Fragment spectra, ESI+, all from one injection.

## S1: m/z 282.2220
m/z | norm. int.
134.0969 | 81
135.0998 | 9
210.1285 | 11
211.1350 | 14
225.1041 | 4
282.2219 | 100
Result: Ion C20H28N+, likely [M+H]+ of C20H27N; structure open. A better scan would help confirm this. Confidence 0.75. RT 6.2 min.
Ranked candidates for C20H27N [M+H]+: N-phenyl-4-(2,4,4-trimethylpentan-2-yl)aniline, CC(C)(C)CC(C)(C)c1ccc(Nc2ccccc2)cc1 (0.15) | DBDPA, CC(C)(C)c1ccc(Nc2ccc(C(C)(C)C)cc2)cc1 (0.08) | other (0.77)
Annotated peaks: 134.0969: C9H12N+ | 210.1285: C15H16N+ loss of C5H12 | 282.2219: C20H28N+ (precursor)

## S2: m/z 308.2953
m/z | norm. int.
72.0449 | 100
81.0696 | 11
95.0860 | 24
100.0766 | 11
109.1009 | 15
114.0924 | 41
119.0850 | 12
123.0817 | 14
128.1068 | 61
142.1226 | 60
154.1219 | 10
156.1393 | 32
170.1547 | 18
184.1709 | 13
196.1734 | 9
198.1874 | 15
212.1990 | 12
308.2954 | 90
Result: A weak lead: FA 18:2 amide of dimethylamine, C20H37NO, [M+H]+. Confidence 0.58. RT 6.2 min.
Annotated peaks: 72.0449: C3H6NO+ | 81.0696: C6H9+ | 95.0860: C7H11+ | 100.0766: C5H10NO+ | 109.1009: C8H13+ | 114.0924: C6H12NO+ | 119.0850: C9H11+ | 128.1068: C7H14NO+ | 142.1226: C8H16NO+ | 156.1393: C9H18NO+ | 170.1547: C10H20NO+ | 184.1709: C11H22NO+ | 308.2954: C20H38NO+ (precursor)

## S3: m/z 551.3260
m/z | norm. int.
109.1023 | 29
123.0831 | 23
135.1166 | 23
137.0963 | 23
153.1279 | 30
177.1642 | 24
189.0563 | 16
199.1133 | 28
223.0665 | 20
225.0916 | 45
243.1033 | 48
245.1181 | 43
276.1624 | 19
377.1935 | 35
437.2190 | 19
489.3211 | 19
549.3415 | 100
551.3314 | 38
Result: By mass alone: 153.1279 C10H17O+, 135.1166 C10H15+, 109.1023 C8H13+. Formula: undetermined. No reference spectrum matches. RT 6.2 min.

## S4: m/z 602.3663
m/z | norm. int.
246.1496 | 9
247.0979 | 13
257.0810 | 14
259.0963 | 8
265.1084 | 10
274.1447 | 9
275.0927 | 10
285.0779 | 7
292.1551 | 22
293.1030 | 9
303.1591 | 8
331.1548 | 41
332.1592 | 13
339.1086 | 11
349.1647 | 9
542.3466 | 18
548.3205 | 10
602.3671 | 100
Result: Neutral losses: C2H4O2 to 542.3466. Candidate ion formulas, none certain: C29H52N3O10+ (score 0.30, explains 91%); C32H53NNaO8+ (score 0.15, explains 100%). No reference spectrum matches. RT 6.3 min.

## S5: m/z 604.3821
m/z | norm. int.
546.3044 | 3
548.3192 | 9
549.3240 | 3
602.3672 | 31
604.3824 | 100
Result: Neutral losses: C4H8 to 548.3192. Candidate ion formulas, none certain: C32H55NNaO8+ (score 0.17, explains 82%). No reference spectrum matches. RT 6.3 min.

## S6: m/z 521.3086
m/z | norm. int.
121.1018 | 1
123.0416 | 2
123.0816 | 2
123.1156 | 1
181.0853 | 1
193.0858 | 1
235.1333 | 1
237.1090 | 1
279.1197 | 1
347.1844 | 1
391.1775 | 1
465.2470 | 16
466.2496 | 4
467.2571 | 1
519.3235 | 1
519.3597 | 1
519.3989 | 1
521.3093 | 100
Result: Ion C27H46NaO8+, likely [M+Na]+ of C27H46O8; structure open. Confidence 0.81. RT 6.3 min.
Annotated peaks: 121.1018: C9H13+ | 123.0416: C5H8NaO2+ | 193.0858: C11H13O3+ | 235.1333: C14H19O3+ | 347.1844: C18H28NaO5+ | 465.2470: C23H38NaO8+ loss of C4H8 | 521.3093: C27H46NaO8+ (precursor)

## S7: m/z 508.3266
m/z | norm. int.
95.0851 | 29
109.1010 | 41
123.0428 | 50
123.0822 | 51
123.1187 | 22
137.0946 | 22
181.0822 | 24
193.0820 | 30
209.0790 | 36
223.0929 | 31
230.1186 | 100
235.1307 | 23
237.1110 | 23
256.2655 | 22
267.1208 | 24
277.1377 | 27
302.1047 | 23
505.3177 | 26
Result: Tentative composition C28H46NO7+. A better scan would help confirm this. RT 6.3 min.

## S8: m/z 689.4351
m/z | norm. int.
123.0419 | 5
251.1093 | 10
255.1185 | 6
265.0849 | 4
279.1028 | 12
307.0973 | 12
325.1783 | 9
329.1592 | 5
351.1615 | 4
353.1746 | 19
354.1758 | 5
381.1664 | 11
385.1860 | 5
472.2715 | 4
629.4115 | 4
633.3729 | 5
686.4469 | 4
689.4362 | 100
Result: Neutral losses: C4H8 to 633.3729. Formula: undetermined. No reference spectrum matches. RT 6.4 min.

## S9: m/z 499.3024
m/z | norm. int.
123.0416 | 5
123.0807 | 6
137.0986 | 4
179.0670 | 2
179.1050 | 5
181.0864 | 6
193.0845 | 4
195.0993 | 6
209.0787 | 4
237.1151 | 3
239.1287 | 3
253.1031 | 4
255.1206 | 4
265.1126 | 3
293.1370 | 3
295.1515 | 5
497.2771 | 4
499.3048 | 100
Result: Ion C28H44NaO6+, likely [M+Na]+ of C28H44O6; structure open. This ion alone may not settle the call. Confidence 0.82. RT 6.4 min.
Annotated peaks: 123.0416: C5H8NaO2+ | 179.1050: C9H16NaO2+ | 181.0864: C10H13O3+ | 193.0845: C9H14NaO3+ | 195.0993: C9H16NaO3+ | 209.0787: C9H14NaO4+ | 239.1287: C13H19O4+ | 255.1206: C11H20NaO5+ | 293.1370: C14H22NaO5+ | 295.1515: C14H24NaO5+ | 499.3048: C28H44NaO6+ (precursor)

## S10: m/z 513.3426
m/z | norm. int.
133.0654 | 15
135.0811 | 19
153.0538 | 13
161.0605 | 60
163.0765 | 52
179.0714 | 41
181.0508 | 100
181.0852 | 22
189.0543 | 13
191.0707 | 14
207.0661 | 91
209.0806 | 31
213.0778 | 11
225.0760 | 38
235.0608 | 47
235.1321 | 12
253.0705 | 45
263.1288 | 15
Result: Ion C28H49O8+, likely [M+H]+ of C28H48O8; structure open. Confidence 0.85. RT 6.4 min.
Annotated peaks: 133.0654: C9H9O+ | 135.0811: C9H11O+ | 161.0605: C10H9O2+ | 163.0765: C10H11O2+ | 179.0714: C10H11O3+ | 181.0508: C9H9O4+ | 189.0543: C11H9O3+ | 191.0707: C11H11O3+ | 207.0661: C11H11O4+ | 209.0806: C11H13O4+ | 225.0760: C11H13O5+ | 235.0608: C12H11O5+ | 253.0705: C12H13O6+ | 263.1288: C15H19O4+

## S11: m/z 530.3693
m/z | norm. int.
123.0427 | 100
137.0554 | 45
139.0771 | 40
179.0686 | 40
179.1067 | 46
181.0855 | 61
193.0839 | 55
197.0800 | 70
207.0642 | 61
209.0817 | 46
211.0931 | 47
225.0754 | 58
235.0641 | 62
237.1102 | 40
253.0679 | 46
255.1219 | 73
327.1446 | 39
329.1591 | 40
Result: Tentative composition C28H52NO8+. A better scan would help confirm this. RT 6.4 min.

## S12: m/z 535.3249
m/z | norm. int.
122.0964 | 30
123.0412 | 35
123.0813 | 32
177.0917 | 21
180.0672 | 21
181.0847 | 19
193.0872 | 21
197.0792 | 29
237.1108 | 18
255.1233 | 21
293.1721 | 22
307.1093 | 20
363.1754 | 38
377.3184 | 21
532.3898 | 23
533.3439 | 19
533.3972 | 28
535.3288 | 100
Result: Tentative composition C28H48NaO8+. A better scan would help confirm this. Confidence 0.78. RT 6.5 min.
Annotated peaks: 123.0412: C5H8NaO2+ | 177.0917: C11H13O2+ | 181.0847: C8H14NaO3+ | 193.0872: C11H13O3+ | 197.0792: C8H14NaO4+ | 237.1108: C11H18NaO4+ | 255.1233: C13H19O5+ | 293.1721: C15H26NaO4+ | 535.3288: C28H48NaO8+ (precursor)

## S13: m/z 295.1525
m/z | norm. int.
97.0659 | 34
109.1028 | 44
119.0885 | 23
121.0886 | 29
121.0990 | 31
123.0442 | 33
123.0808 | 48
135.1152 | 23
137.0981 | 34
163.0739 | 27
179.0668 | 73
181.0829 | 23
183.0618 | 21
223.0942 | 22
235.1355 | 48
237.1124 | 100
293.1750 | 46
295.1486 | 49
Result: By mass alone: 97.0659 C6H9O+. Formula: undetermined. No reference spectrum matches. RT 6.5 min.

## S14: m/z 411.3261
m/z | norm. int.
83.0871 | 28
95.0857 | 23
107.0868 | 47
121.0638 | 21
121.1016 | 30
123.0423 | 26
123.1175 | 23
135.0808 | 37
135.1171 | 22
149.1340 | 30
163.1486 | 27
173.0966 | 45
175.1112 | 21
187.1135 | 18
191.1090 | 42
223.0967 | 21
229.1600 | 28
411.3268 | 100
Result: Tentative composition C28H43O2+. Confidence 0.80. RT 6.5 min.
Annotated peaks: 95.0857: C7H11+ | 107.0868: C8H11+ | 121.1016: C9H13+ | 123.1175: C9H15+ | 135.0808: C9H11O+ | 135.1171: C10H15+ | 149.1340: C11H17+ | 163.1486: C12H19+ | 173.0966: C12H13O+ | 229.1600: C16H21O+ | 411.3268: C28H43O2+ (precursor)

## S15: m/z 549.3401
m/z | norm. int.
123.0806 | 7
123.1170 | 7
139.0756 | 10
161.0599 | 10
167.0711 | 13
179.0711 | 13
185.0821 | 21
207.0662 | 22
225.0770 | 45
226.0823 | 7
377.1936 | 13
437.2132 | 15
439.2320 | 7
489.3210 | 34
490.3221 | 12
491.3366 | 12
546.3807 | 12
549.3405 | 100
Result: Neutral losses: C2H4O2 to 489.3210. By mass alone: 123.1170 C9H15+. Formula: undetermined. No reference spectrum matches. RT 6.5 min.

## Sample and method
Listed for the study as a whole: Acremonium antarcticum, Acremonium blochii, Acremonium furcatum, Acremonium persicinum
Instrument: impact HD
Preparation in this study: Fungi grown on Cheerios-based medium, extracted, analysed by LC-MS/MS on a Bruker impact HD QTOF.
Medium: Cheerios-based medium
Method: LC-MS/MS, Bruker impact HD
Title: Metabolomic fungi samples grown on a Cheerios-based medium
